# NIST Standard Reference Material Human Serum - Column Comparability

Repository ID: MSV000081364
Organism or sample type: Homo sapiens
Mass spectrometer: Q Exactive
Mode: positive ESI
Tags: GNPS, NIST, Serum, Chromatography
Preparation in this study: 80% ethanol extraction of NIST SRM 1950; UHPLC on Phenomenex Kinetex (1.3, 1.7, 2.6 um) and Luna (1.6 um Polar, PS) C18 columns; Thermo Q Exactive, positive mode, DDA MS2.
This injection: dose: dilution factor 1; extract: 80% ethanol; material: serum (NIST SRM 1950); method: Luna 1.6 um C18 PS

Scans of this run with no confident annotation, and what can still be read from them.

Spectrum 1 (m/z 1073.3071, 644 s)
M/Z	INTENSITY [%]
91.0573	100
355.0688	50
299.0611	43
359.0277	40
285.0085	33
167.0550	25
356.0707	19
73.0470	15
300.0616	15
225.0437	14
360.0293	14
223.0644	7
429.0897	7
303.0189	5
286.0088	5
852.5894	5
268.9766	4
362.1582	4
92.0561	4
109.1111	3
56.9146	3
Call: Reads as siloxane background ion. Estimated probability 0.95.

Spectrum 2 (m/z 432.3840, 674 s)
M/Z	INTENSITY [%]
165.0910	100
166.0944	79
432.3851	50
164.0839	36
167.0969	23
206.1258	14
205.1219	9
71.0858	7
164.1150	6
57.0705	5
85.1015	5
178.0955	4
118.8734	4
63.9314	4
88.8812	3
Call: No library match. No confident formula. By mass alone: 71.0858 C5H11+, 57.0705 C4H9+.

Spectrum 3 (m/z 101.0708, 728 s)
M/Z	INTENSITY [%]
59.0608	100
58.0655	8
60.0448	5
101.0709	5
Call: Likely formula C4H8N2O ([M+H]+, ion C4H9N2O+). Class: Carboxylic acids and derivatives. Estimated probability 0.82.
Peaks: 101.0709 precursor; 60.0448 C2H6NO+ (loss of C2H3N); 59.0608 C2H7N2+ (loss of C2H2O); 58.0655 C3H8N+ (loss of HNCO)
Candidates for C4H8N2O [M+H]+, with the chance of each: N-(1-aminoethylidene)acetamide, CC(=O)N=C(C)N 10%; N-(methyliminomethyl)acetamide, CN=CNC(C)=O 5%; none of these 85%

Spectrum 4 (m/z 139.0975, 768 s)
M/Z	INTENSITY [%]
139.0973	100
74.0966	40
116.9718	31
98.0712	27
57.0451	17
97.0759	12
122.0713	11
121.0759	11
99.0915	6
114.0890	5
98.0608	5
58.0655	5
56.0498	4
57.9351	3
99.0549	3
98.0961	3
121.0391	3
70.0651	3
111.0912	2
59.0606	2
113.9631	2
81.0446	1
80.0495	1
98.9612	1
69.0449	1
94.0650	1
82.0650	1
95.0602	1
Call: The ion is C6H11N4+.

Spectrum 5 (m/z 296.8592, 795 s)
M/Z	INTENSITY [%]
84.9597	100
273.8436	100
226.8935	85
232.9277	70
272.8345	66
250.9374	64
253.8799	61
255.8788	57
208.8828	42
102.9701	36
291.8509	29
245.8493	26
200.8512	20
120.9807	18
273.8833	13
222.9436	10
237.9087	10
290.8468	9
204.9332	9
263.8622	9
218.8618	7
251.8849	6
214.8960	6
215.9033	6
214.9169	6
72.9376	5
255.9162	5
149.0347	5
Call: Reads as inorganic or metal-containing ion. Estimated probability 0.80.

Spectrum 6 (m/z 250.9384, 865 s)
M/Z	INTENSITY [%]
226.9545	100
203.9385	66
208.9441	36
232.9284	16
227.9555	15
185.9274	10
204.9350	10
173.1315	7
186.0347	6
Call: Reads as inorganic or metal-containing ion. Estimated probability 0.80.
